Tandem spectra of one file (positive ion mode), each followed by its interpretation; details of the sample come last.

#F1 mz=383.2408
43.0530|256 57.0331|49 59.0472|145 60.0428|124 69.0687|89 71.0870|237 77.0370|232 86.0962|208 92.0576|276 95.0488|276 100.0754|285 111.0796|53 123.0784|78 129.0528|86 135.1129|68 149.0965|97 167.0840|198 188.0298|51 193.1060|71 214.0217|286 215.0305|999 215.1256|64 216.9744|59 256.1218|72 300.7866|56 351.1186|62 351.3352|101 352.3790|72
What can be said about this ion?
Low-mass fragments fit 149.0965 C10H13O+, 86.0962 C5H12N+, 69.0687 C5H9+. Commonly read as 86.0962 (leucine or isoleucine immonium), though other structures fit. Formula: undetermined. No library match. tR 2.1 min.

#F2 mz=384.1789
84.0807|165[C5H10N+] 89.0474|120 117.0913|22 131.8277|27 188.0309|389[C8H7NNaO3+] 191.1034|140[C10H16NaO2+] 201.0760|160[C9H13O5+] 203.0281|79 204.0378|142[C9H9NaO4+•] 215.0334|56[C12H7O4+] 216.0342|59 244.0963|163[C14H14NO3+] 244.1266|28 244.1539|90[C12H22NO4+] 247.0448|999[C10H10NNaO5+•] 247.1082|42[C16H16NaO+] 248.0439|126 249.8342|29 315.0898|43 324.1542|58[C18H23NNaO3+] 339.2130|22 340.1888|145[C19H27NNaO3+] 341.1714|384[C19H26NaO4+] 343.8821|30 352.1211|119 352.3963|73 366.2953|123 384.1804|254[precursor]
What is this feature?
Best ion formula, uncertain: C20H27NNaO5+. This scan alone may not settle the call. Estimated probability 0.72. tR 2.0 min.

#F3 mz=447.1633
83.0495|601[C5H7O+] 84.0533|26 89.0596|131[C4H9O2+] 111.0046|32 111.0412|999[C4H8NaO2+] 111.0954|38 157.0453|25 209.0809|619[C11H13O4+] 215.0672|173[C11H12NaO3+] 239.0889|270[C10H16NaO5+] 291.1220|90[C16H19O5+] 303.0838|81 310.1722|29 347.1099|348 447.1624|183[precursor]
Identity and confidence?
C21H28NaO9+; most likely C21H28O9 as [M+Na]+. No structure assigned. Estimated probability 0.88. tR 2.0 min.
Possible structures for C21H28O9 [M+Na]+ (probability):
  CC=C(C)C(=O)OC(c1cc(OC)c2c(c1)OCO2)C(C)OC(=O)C(C)(O)C(C)O (in silico): 0.16
  other: 0.84

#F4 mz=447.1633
41.0371|34 43.0174|320[C2H3O+] 44.0488|45 55.0538|999[C4H7+] 77.0384|38 79.0538|37 83.0487|439[C5H7O+] 84.0530|44 89.0592|412[C4H9O2+] 105.0695|41[C8H9+] 109.0645|310[C7H9O+] 111.0053|38 111.0413|202[C4H8NaO2+] 119.0487|125[C8H7O+] 123.0797|91[C8H11O+] 133.0641|158[C9H9O+] 137.0596|870[C8H9O2+] 143.0836|47 147.0426|179 149.0572|37 151.0753|226[C9H11O2+] 153.0522|63[C6H10NaO3+] 159.0450|38 176.0465|172[C10H8O3+•] 179.0712|234[C10H11O3+] 209.0800|617[C11H13O4+] 232.0758|65 330.0828|39
Identity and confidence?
C21H28NaO9+; most likely C21H28O9 as [M+Na]+. No structure assigned. Estimated probability 0.77. tR 2.0 min.

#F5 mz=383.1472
43.0529|41 57.0681|106 67.0552|241[C5H7+] 80.0235|363 83.0847|128[C6H11+] 107.0851|283[C8H11+] 118.9194|42 140.9098|47 159.1143|68 165.1241|198[C9H18NaO+] 192.1411|87 199.0957|323[C10H15O4+] 214.0224|999[C10H7NaO4+•] 215.0300|298[C10H8NaO4+] 231.0820|93[C8H16NaO6+] 232.9817|362 265.0794|321 279.0980|370[C16H16NaO3+] 279.1362|63 295.1695|149 325.0992|162 342.1746|169 349.0852|50 351.1175|907[C19H20NaO5+] 351.2900|40 365.1320|171 365.2233|150 383.1433|376[precursor]
Best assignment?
Best ion formula, uncertain: C20H24NaO6+. Estimated probability 0.59. tR 2.2 min.

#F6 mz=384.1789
69.0700|154[C5H9+] 70.9792|242 89.0389|476[C7H5+] 89.0903|29 109.0644|677[C7H9O+] 135.0441|282[C8H7O2+] 145.0249|891[C7H6NaO2+] 188.0305|999[C8H7NNaO3+] 188.1020|24 188.2094|79 203.0252|59 258.0666|210 302.2149|71
What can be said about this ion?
Best ion formula, uncertain: C20H27NNaO5+. This scan alone may not settle the call. Estimated probability 0.72. tR 2.0 min.

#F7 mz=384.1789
113.0584|17[C6H9O2+] 125.1321|59[C9H17+] 188.0311|12 191.0689|10 191.1051|79 203.0604|57 203.0894|9 243.0391|9 247.0454|372 247.1079|18[C16H16NaO+] 247.1613|16 247.9055|38 306.1870|10 340.1851|16 341.1725|38[C19H26NaO4+] 343.3561|14 351.0013|16 352.1199|10 384.1779|999[precursor]
What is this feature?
Best ion formula, uncertain: C20H27NNaO5+. This scan alone may not settle the call. Estimated probability 0.72. tR 2.0 min.

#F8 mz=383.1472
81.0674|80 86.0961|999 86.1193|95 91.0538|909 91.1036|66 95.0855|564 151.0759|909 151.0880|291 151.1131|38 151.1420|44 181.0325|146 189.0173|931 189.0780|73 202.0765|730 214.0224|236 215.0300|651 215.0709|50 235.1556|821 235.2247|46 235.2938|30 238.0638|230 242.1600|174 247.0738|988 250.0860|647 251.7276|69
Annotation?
Low-mass fragments fit 95.0855 C7H11+, 91.0538 C7H7+, 86.0961 C5H12N+. Commonly read as 91.0538 (benzyl or tropylium), 86.0961 (leucine or isoleucine immonium), though other structures fit. Formula: undetermined. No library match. tR 2.1 min.

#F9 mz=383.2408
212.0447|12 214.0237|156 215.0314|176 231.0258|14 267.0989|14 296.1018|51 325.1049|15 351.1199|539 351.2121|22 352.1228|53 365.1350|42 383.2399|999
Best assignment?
Ion formula C19H36NaO6+; adduct and structure open. Another ion of the same compound would help confirm this. tR 2.1 min.

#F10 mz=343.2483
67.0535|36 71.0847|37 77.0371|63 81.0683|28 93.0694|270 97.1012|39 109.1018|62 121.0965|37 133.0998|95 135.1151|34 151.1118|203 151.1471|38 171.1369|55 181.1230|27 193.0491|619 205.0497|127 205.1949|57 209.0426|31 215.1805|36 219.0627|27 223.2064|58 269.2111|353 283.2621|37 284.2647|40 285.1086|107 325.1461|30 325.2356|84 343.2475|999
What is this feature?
Best ion formula, uncertain: C19H35O5+. This scan alone may not settle the call. tR 2.1 min.

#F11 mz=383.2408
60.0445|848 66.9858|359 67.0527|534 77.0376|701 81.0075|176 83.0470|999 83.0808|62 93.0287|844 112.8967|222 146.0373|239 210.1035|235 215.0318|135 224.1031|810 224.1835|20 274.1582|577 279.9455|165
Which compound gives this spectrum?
Ion formula C19H36NaO6+; adduct and structure open. Another ion of the same compound would help confirm this. tR 2.1 min.

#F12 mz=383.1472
160.0833|40 161.0928|92[C9H14NaO+] 175.1066|36 191.1035|24[C10H16NaO2+] 211.0991|51 214.0238|205[C10H7NaO4+•] 215.0315|94[C10H8NaO4+] 215.0648|18 226.0587|75[C12H11NaO3+•] 228.0398|18 267.0980|152[C15H16NaO3+] 267.1317|24 275.2017|78 279.0999|53 281.1547|14[C19H21O2+] 284.1615|16 296.1022|185 325.0996|47 337.0526|58 337.1363|33 339.1502|19 340.1896|27 342.1597|32 351.1180|187[C19H20NaO5+] 351.8011|30 365.2297|20 381.3998|19 383.1469|999[precursor]
Which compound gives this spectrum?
Best ion formula, uncertain: C20H24NaO6+. Estimated probability 0.61. tR 2.2 min.
Possible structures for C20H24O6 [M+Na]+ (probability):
  COc1c(OCC=C(C)CC=CC(C)(C)OO)ccc2ccc(=O)oc12: 0.08
  C=C(C)C(O)C(O)CC(C)=CCOc1ccc2ccc(=O)oc2c1OC: 0.04
  other: 0.88

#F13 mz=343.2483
43.0173|82[C2H3O+] 43.0532|105[C3H7+] 57.0332|84[C3H5O+] 57.0693|181[C4H9+] 67.0533|91[C5H7+] 69.0691|182[C5H9+] 81.0694|129[C6H9+] 83.0850|228[C6H11+] 93.0693|739[C7H9+] 95.0849|181[C7H11+] 97.0651|82[C6H9O+] 97.1007|150[C7H13+] 107.0845|156[C8H11+] 109.1006|262[C8H13+] 111.1160|93[C8H15+] 121.1010|198[C9H13+] 123.1169|83[C9H15+] 125.0958|71[C8H13O+] 133.1012|76[C10H13+] 135.1164|146[C10H15+] 149.1324|146[C11H17+] 193.0492|999 205.0490|68 205.1937|89[C15H25+] 223.2040|108[C15H27O+] 269.2107|142[C16H29O3+] 284.2656|136 343.2479|90[precursor]
Which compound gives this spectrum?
C19H35O5+; most likely C19H34O5 as [M+H]+. No structure assigned. Estimated probability 0.80. tR 2.1 min.

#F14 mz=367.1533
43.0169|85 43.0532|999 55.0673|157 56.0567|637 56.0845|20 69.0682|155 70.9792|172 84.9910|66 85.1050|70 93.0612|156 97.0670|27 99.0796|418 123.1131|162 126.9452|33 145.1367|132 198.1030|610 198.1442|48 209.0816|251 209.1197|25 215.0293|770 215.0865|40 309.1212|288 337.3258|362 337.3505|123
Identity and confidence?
Best ion formula, uncertain: C20H24NaO5+. This scan alone may not settle the call. Much of the strong signal is not assigned to this ion. tR 2.2 min.

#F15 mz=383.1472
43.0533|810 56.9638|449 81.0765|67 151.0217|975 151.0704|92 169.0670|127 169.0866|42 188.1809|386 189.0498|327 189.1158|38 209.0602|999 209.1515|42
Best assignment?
Best ion formula, uncertain: C20H24NaO6+. tR 2.2 min.

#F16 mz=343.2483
57.0328|17 57.0691|19 67.0545|21[C5H7+] 69.0686|28 71.0854|13 77.0385|26[C6H5+] 81.0689|32[C6H9+] 83.0853|23[C6H11+] 93.0692|341[C7H9+] 97.1024|20 107.0849|52[C8H11+] 109.1003|29[C8H13+] 133.1003|26[C10H13+] 149.1314|35[C11H17+] 151.1113|62[C10H15O+] 153.1260|35[C10H17O+] 167.1427|30[C11H19O+] 193.0490|472 205.0499|37 205.1940|76[C15H25+] 223.2050|48[C15H27O+] 229.0498|30 251.1989|46[C16H27O2+] 269.2107|407[C16H29O3+] 284.2635|23 285.1111|47 325.2367|66[C19H33O4+] 343.2478|999[precursor]
Best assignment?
Ion formula C19H35O5+; adduct and structure open. This scan alone may not settle the call. Estimated probability 0.91. tR 2.1 min.
Possible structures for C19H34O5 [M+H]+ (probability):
  2-(hydroxymethyl)-1,4-dioxacycloicosane-5,20-dione, O=C1CCCCCCCCCCCCCCC(=O)OC(CO)CO1: 0.25
  16-(oxiran-2-ylmethoxy)-16-oxohexadecanoic acid, O=C(O)CCCCCCCCCCCCCCC(=O)OCC1CO1: 0.04
  2-[4-(oxiran-2-ylmethoxy)-4-oxobutyl]dodecanoic acid, CCCCCCCCCCC(CCCC(=O)OCC1CO1)C(=O)O: 0.04
  other: 0.67

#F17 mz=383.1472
67.0524|257 109.0993|525 109.1499|36 132.0562|298[C9H8O+•] 133.0252|250[C6H6NaO2+] 133.0483|24 135.0801|257[C9H11O+] 209.1139|468[C10H18NaO3+] 214.0878|97 215.0301|999[C10H8NaO4+] 215.0901|21 235.1597|126 235.2515|241 279.1641|70 293.2708|67
What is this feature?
Best ion formula, uncertain: C20H24NaO6+. Estimated probability 0.79. tR 2.1 min.

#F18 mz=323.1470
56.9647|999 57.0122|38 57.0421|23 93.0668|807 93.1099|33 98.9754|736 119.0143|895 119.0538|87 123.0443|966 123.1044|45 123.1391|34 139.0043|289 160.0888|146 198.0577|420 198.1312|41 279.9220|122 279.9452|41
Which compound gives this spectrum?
Best ion formula, uncertain: C15H24NaO6+. This scan alone may not settle the call. Much of the strong signal is not assigned to this ion. tR 2.2 min.

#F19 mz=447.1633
67.0140|49 83.0490|853[C5H7O+] 83.0966|31 89.0590|212[C4H9O2+] 111.0048|116[C3H4NaO3+] 111.0421|999[C4H8NaO2+] 111.0961|36 112.0464|95 186.2204|94 191.0682|27 209.0792|643 209.1250|27 209.1532|25 215.0700|165[C13H11O3+] 239.0887|89[C10H16NaO5+] 289.1106|35 291.1220|64[C16H19O5+] 303.0846|142 305.2134|23 335.1610|32 340.0159|45 347.1095|329 401.2264|41 415.1141|45 423.1082|31 447.1617|94[precursor]
Identity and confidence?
C21H28NaO9+; most likely C21H28O9 as [M+Na]+. No structure assigned. Estimated probability 0.87. tR 2.1 min.
Possible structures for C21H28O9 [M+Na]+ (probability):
  CC=C(C)C(=O)OC(c1cc(OC)c2c(c1)OCO2)C(C)OC(=O)C(C)(O)C(C)O (in silico): 0.16
  other: 0.84

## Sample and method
Organism or sample type: Thapsia garganica
Preparation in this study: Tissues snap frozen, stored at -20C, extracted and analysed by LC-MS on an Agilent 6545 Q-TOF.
Study: Thapsia Chemical Defense
MassIVE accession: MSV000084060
